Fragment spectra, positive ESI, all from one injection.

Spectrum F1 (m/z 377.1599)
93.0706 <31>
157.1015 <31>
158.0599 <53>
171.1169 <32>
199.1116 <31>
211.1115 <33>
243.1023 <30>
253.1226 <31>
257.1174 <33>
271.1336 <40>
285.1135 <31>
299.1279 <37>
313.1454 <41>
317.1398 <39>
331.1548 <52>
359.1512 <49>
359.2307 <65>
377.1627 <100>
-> Neutral losses: H2O to 359.1512, CH2O2 to 331.1548, C2H4O2 to 317.1398, CH2O2 + H2O to 313.1454. Main product ions: 359.1512 C20H23O6+, 331.1548 C19H23O5+, 317.1398 C18H21O5+, 313.1454 C19H21O4+, 299.1279 C18H19O4+, 271.1336 C17H19O3+. Likely formula C20H24O7 ([M+H]+, ion C20H25O7+). Eluted at 6.2 min.

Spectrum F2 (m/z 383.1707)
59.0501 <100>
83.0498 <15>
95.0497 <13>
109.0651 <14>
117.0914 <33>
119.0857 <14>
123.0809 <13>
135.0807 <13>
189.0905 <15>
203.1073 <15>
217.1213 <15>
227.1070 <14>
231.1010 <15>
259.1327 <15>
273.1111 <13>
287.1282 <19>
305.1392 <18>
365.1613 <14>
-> Neutral losses: H2O to 365.1613, C6H12O6 to 203.1073. Likely formula C19H26O8 ([M+H]+, ion C19H27O8+). Eluted at 6.4 min.

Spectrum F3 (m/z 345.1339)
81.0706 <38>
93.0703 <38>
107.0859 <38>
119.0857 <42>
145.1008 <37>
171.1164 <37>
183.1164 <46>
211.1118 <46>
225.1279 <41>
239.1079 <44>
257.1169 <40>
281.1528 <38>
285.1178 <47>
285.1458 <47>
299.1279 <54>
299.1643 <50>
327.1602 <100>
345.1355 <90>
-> Tentative composition C19H21O6+. Eluted at 6.2 min.

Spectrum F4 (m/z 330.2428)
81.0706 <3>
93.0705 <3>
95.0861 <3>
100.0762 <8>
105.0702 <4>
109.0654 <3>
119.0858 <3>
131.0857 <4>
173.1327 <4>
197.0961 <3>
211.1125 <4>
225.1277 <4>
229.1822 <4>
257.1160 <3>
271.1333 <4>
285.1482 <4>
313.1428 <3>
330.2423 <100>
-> Fragments: 173.1327 C13H17+, 131.0857 C10H11+, 119.0858 C9H11+, 105.0702 C8H9+, 100.0762 C5H10NO+, 81.0706 C6H9+. Tentative composition C21H32NO2+. Eluted at 6.3 min.

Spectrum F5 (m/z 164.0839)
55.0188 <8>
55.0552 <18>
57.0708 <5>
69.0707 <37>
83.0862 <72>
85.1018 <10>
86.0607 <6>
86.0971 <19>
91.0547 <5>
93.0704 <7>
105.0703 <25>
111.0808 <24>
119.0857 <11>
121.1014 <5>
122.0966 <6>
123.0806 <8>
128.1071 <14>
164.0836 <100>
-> Neutral losses: HCl to 128.1071. Fragments with one fitting formula: 105.0703 C8H9+, 83.0862 C6H11+, 69.0707 C5H9+. Eluted at 6.3 min.

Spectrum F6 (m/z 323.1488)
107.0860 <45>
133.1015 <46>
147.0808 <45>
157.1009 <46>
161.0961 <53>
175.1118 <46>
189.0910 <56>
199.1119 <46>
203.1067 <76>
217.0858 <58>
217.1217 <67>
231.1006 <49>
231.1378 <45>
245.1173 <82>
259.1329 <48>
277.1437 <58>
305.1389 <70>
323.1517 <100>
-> Neutral losses: H2O to 305.1389, CH2O2 to 277.1437, CH2O2 + H2O to 259.1329, C6H10O5 to 161.0961. Peaks explained: 305.1389 C17H21O5+, 277.1437 C16H21O4+, 245.1173 C15H17O3+, 217.0858 C13H13O3+, 203.1067 C13H15O2+, 189.0910 C12H13O2+. Likely formula C17H22O6 ([M+H]+, ion C17H23O6+). Eluted at 6.3 min.

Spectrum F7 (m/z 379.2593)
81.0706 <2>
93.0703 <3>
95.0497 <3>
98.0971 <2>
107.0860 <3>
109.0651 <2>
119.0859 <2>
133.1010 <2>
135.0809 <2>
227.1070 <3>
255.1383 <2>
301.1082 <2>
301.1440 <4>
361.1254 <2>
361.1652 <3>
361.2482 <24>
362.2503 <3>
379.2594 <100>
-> Tentative composition C21H35N2O4+. This scan alone may not settle the call. Eluted at 6.3 min.

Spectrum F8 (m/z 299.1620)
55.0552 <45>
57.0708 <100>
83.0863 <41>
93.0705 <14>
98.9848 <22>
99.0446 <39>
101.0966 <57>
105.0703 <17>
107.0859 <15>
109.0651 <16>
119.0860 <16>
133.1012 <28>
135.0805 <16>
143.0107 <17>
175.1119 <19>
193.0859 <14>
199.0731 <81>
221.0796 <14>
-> Fragments with one fitting formula: 101.0966 C6H13O+, 99.0446 C5H7O2+, 83.0863 C6H11+. Eluted at 6.3 min.

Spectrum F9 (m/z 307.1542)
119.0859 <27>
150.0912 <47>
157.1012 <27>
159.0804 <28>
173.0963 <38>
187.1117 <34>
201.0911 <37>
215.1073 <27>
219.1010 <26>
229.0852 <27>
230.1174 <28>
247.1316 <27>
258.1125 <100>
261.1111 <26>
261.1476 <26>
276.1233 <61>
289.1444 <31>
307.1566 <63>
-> Neutral losses: H2O to 289.1444. Likely formula C17H22O5 ([M+H]+, ion C17H23O5+). Eluted at 6.2 min.

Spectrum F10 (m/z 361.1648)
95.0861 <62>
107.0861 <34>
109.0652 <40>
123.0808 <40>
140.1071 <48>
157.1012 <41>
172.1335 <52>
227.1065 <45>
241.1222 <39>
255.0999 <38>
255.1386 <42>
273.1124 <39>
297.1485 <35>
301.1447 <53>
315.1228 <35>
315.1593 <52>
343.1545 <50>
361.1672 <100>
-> Neutral losses: H2O to 343.1545, CH2O2 to 315.1593, C2H6O to 315.1228, C2H4O2 to 301.1447. Fragments: 301.1447 C18H21O4+, 95.0861 C7H11+. Likely formula C20H24O6 ([M+H]+, ion C20H25O6+). Eluted at 6.2 min.

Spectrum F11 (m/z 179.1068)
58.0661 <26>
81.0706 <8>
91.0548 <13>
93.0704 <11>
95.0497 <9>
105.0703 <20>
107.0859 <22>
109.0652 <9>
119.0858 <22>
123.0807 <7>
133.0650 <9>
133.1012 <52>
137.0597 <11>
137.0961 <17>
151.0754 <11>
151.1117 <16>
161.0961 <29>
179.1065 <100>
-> Neutral losses: H2O to 161.0961, CO to 151.1117, C2H2O to 137.0961, C2H4O2 to 119.0858. Fragments with one fitting formula: 119.0858 C9H11+, 107.0859 C8H11+, 105.0703 C8H9+. Eluted at 6.2 min.

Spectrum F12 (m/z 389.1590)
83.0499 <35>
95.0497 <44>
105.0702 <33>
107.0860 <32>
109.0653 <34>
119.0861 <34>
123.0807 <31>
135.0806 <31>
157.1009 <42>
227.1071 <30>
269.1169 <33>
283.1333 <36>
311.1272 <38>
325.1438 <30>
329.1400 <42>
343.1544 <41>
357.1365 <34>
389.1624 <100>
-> Neutral losses: CH2O2 to 343.1544, CH2O2 + H2O to 325.1438, C6H10O5 to 227.1071. Assigned ions: 329.1400 C19H21O5+, 95.0497 C6H7O+. Tentative composition C21H25O7+. Eluted at 6.2 min.

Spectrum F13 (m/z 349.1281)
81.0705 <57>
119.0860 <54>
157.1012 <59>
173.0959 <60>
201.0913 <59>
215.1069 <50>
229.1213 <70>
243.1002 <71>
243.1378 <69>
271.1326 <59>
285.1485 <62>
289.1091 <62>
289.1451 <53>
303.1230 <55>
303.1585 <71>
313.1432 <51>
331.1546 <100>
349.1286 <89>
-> Neutral losses: CH2O2 to 303.1230, C6H8O6 to 173.0959. Tentative composition C18H21O7+. Eluted at 6.2 min.

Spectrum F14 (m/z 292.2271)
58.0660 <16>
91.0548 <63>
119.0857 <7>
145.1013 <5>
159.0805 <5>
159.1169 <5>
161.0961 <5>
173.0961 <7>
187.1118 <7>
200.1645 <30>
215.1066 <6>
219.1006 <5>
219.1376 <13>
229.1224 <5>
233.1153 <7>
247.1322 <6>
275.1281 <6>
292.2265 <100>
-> Assigned ions: 200.1645 C11H22NO2+, 119.0857 C9H11+, 91.0548 C7H7+, 58.0660 C3H8N+. Likely formula C18H30NO2 ([M]+, ion C18H30NO2+). Eluted at 6.2 min.
Chance of each structure for C18H30NO2 [M]+: 0.17 C[N+](C)(CCCCCCCCC(=O)O)Cc1ccccc1 (in silico); 0.83 not listed

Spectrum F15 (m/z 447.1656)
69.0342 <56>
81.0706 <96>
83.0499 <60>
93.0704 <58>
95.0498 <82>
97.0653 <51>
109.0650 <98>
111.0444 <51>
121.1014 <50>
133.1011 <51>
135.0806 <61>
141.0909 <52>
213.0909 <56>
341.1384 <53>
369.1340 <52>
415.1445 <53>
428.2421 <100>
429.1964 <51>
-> Fragment formulas: 109.0650 C7H9O+, 81.0706 C6H9+. Likely formula C23H26O9 ([M+H]+, ion C23H27O9+). Eluted at 6.2 min.

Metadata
Listed for the study as a whole: Synechococcus, environmental samples
MS platform: Q Exactive
Method: Pos mode, MS2
Project: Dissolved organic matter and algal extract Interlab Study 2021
